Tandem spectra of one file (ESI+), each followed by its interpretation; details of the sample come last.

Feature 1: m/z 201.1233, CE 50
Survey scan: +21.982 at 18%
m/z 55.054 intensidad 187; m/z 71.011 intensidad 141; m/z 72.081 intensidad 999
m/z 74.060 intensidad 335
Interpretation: Ion C9H17N2O3+, likely [M+H]+ of C9H16N2O3; structure open. RT = 9.9 min.
Chance of each structure: valylthreonine, CC(C)C(N)C(=O)NC(C(=O)O)C(C)O as [M+H-H2O]+, p=15%; 3-[(1R)-1-hydroxyethyl]-6-propan-2-ylpiperazine-2,5-dione, CC(C)C1NC(=O)C(C(C)O)NC1=O as [M+H]+, p=7%; other, p=78%
Fragment ions: m/z 74.060 C3H8NO+; m/z 72.081 C4H10N+; m/z 55.054 C4H7+

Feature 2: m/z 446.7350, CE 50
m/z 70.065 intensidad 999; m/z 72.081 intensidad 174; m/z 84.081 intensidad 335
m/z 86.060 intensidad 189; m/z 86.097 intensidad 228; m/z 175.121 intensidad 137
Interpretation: Small ions: 86.097 C5H12N+, 86.060 C4H8NO+, 84.081 C5H10N+, 72.081 C4H10N+, 70.065 C4H8N+. Often a marker: 86.097 (leucine or isoleucine immonium), 84.081 (lysine or pipecolate immonium), 70.065 (proline immonium); isomers are possible. RT = 11.0 min

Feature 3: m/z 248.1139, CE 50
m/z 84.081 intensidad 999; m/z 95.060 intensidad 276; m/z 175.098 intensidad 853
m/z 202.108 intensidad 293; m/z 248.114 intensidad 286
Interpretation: Ion C11H14N5O2+, likely [M+H]+ of C11H13N5O2; structure open. RT = 11.9 min.
Fragment ions: m/z 248.114 C11H14N5O2+ (precursor); m/z 202.108 C10H12N5+ (loss of CH2O2); m/z 175.098 C9H11N4+ (loss of C2H3NO2); m/z 95.060 C5H7N2+; m/z 84.081 C5H10N+

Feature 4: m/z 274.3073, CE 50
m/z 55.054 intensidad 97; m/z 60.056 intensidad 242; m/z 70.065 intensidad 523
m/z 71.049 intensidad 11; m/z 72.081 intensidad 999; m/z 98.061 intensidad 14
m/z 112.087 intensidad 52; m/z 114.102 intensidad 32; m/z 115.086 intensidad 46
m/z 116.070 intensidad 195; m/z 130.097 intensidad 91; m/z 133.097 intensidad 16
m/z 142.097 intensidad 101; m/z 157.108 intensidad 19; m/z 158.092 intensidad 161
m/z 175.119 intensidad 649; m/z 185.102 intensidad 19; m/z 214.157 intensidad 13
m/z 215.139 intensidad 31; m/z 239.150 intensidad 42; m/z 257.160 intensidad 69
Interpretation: Small ions: 72.081 C4H10N+, 70.065 C4H8N+, 55.054 C4H7+. Often a marker: 70.065 (proline immonium); isomers are possible. The spectrum may be mixed. RT = 12.4 min

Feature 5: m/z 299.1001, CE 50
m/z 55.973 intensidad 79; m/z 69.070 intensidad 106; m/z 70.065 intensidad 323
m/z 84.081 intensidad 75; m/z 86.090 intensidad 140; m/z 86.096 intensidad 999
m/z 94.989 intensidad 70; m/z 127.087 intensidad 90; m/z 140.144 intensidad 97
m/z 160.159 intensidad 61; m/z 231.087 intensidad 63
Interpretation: Tentatively Leu-Glu, CC(C)CC(N)C(=O)NC(CCC(=O)O)C(=O)O or a related isomer (C11H20N2O5, [M+K]+). Class: Carboxylic acids and derivatives. This ion alone may not settle the call. RT = 12.9 min.
Fragment ions: m/z 140.144 C9H18N+; m/z 127.087 C6H11N2O+; m/z 94.989 C3H4KO+; m/z 86.096 C5H12N+; m/z 84.081 C5H10N+; m/z 70.065 C4H8N+; m/z 69.070 C5H9+

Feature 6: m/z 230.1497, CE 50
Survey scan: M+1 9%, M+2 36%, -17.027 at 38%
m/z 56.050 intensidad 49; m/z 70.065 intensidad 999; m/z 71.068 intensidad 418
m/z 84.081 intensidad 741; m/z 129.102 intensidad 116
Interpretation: Ion C10H20N3O3+, likely [M+H]+ of C10H19N3O3; structure open. Class: Carboxylic acids and derivatives. RT = 14.4 min.
Fragment ions: m/z 129.102 C6H13N2O+; m/z 84.081 C5H10N+; m/z 70.065 C4H8N+; m/z 56.050 C3H6N+

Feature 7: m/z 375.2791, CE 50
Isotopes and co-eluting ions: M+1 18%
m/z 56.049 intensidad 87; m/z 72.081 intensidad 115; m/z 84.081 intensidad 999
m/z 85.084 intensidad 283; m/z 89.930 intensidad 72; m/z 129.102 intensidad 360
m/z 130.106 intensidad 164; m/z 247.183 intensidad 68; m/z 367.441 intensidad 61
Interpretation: Ion C17H36N5O4+, likely [M+H]+ of C17H35N5O4; structure open. The selected precursor is its M+1 isotope peak. RT = 14.9 min

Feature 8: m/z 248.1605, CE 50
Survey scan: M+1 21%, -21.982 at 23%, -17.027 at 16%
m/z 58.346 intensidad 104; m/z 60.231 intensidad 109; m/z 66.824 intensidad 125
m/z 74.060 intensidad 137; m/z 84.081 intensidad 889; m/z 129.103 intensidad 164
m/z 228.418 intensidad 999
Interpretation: Ion C10H22N3O4+, likely [M+H]+ of C10H21N3O4; structure open. Much of the strong signal is not assigned to this ion. RT = 15.0 min

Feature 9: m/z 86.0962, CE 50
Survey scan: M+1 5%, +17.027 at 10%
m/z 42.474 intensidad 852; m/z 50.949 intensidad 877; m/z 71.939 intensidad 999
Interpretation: The ion is C5H12N+. This scan alone may not settle the call. Much of the strong signal is not assigned to this ion. RT = 17.0 min

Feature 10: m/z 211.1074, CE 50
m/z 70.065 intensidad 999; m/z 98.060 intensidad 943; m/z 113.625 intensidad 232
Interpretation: Ion C10H15N2O3+, likely [M+H]+ of C10H14N2O3; structure open. The spectrum may be mixed. RT = 19.1 min.
Fragment ions: m/z 98.060 C5H8NO+; m/z 70.065 C4H8N+

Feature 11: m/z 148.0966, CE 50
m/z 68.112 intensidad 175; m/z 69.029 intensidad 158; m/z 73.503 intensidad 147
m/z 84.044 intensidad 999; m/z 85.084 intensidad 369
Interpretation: The ion is C6H14NO3+. The spectrum may be mixed. RT = 19.3 min.
Fragment ions: m/z 84.044 C4H6NO+ (loss of C2H8O2)

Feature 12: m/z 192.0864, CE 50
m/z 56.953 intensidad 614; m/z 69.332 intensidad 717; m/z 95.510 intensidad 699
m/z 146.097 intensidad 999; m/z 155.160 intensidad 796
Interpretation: Best ion formula, uncertain: C7H14NO5+. Much of the strong signal is not assigned to this ion. The spectrum may be mixed. RT = 19.8 min

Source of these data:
Instrument: Thermo Orbitrap Exploris 240
Run type: pooled QC
Run details: material: Bacterial cells
Study: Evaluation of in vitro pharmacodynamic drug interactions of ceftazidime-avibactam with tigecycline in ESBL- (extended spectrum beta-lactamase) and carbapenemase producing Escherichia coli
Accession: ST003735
